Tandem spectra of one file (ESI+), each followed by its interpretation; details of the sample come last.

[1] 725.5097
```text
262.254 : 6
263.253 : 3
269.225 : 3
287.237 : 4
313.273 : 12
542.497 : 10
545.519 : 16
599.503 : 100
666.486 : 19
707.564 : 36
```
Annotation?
Ion C41H74O8P+, likely [M+H]+ of C41H73O8P; structure open. Likely class: Glycerophospholipids. Observed at 5.8 min.
Annotated peaks: m/z 599.503 C39H67O4+; m/z 313.273 C19H37O3+
Possible structures for C41H73O8P [M+H]+ (probability): CCCCCC=CCC=CCC=CCC=CCCCC(=O)OC(COC(=O)CCCCCCCCCCCCCCC)COP(=O)(O)OCC: 0.45; CCCCCC=CCC=CCCCCCCCC(=O)OCC(COP(=O)(O)OCC)OC(=O)CCCCCCCC=CCC=CCCCCC: 0.09; CCCCC=CCCCCCCCC(=O)OCC(COP(=O)(O)OCC)OC(=O)CCCCCCCCC=CCC=CCC=CCCCCC: 0.03; CCCCC=CCC=CCCCCCCCC(=O)OCC(COP(=O)(O)OCC)OC(=O)CCCCCCCC=CCC=CCCCCCC: 0.03; something else: 0.40

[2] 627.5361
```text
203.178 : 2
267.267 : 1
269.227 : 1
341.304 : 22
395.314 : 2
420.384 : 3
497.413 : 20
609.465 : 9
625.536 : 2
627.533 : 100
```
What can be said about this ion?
Ion formula probably C41H71O4+. The call may need more than this one scan. Observed at 5.9 min.

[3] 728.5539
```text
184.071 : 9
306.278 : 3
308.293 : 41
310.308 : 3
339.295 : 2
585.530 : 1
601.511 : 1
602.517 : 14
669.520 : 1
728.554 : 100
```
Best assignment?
Ion formula probably C41H79NO7P+. A better scan would help confirm this. Observed at 5.9 min.
Annotated peaks: m/z 728.554 C41H79NO7P+ (precursor); m/z 310.308 C20H40NO+; m/z 308.293 C20H38NO+; m/z 306.278 C20H36NO+

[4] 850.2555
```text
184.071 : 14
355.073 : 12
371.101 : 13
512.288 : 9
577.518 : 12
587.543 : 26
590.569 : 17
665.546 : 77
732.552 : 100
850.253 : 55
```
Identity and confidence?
Likely siloxane background ion. A better scan would help confirm this. Observed at 6.2 min.

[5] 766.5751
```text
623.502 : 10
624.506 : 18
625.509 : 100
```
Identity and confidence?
Ion formula probably C44H81NO7P+. Likely class: Glycerophospholipids. Observed at 6.3 min.

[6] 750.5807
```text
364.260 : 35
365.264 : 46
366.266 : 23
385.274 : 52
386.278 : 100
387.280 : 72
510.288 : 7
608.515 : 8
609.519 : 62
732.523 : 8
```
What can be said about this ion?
Ion formula probably C44H81NO6P+. A better scan would help confirm this. Observed at 6.6 min.
Annotated peaks: m/z 608.515 C37H71NO3P+; m/z 385.274 C25H37O3+

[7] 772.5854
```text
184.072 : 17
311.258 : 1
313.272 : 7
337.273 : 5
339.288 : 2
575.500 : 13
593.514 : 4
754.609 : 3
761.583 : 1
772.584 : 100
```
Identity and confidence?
Ion formula probably C43H83NO8P+. A better scan would help confirm this. Observed at 6.7 min.
Annotated peaks: m/z 772.584 C43H83NO8P+ (precursor); m/z 593.514 C37H69O5+; m/z 575.500 C37H67O4+; m/z 339.288 C21H39O3+; m/z 337.273 C21H37O3+; m/z 313.272 C19H37O3+; m/z 311.258 C19H35O3+; m/z 184.072 C5H15NO4P+

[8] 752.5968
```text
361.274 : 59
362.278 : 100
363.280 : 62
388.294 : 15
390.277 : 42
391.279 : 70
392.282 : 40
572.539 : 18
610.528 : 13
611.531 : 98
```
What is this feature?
Tentatively the lipid HexCer 36:0;O2 (C42H83NO8, [M+Na]+). A better scan would help confirm this. Observed at 6.8 min.
Annotated peaks: m/z 572.539 C36H71NNaO2+; m/z 391.279 C22H40NaO4+; m/z 361.274 C23H37O3+

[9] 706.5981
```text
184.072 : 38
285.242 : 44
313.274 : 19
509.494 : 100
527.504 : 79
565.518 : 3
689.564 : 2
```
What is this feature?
Tentative formulas, best first: C43H80NO6+ (score 0.62, explains 96%). Top candidate: [M+NH4]+ of C43H76O6. Assuming C43H80NO6+: peaks explained: 527.504 C33H67O4+, 313.274 C19H37O3+, 285.242 C17H33O3+. Observed at 7.0 min.

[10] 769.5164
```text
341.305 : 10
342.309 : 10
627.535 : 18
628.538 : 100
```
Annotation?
Ion formula probably C44H75NaO7P+. This ion alone may not settle the call. Observed at 7.0 min.

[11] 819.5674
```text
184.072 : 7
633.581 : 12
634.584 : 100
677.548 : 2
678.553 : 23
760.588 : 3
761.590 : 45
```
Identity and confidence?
Ion formula probably C46H80N2O8P+. Observed at 7.1 min.

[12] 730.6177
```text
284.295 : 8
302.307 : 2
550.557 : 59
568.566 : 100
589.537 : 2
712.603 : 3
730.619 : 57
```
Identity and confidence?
Probably HexCer 36:0;O2, C42H83NO8, as [M+H]+. Observed at 7.1 min.
Annotated peaks: m/z 730.619 C42H84NO8+ (precursor); m/z 568.566 C36H74NO3+; m/z 550.557 C36H72NO2+; m/z 284.295 C18H38NO+

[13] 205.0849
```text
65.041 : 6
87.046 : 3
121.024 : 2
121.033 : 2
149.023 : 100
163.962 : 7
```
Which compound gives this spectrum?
Tentative formulas, best first: C12H13O3+ (score 0.45, explains 47%). Observed at 7.2 min.

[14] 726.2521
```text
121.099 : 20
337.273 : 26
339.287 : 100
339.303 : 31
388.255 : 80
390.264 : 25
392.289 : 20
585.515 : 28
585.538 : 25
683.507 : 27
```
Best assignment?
Tentative formulas, best first: C38H41NNaO12+ (score 0.15, explains 73%). Observed at 7.3 min.

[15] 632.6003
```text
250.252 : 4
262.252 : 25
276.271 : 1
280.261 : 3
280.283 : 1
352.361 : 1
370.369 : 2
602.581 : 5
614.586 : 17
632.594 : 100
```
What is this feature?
Losses from the precursor: H2O to 614.586. Tentative formulas, best first: C41H78NO3+ (score 0.62, explains 49%). Assuming C41H78NO3+: main product ions: 614.586 C41H76NO2+, 370.369 C23H48NO2+, 262.252 C18H32N+, 250.252 C17H32N+. Observed at 7.7 min.

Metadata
Organism: Mus musculus
Time: 24 weeks of age
Treatment: control diet
Strain: C57BL/6
Material: sciatic nerve
Title: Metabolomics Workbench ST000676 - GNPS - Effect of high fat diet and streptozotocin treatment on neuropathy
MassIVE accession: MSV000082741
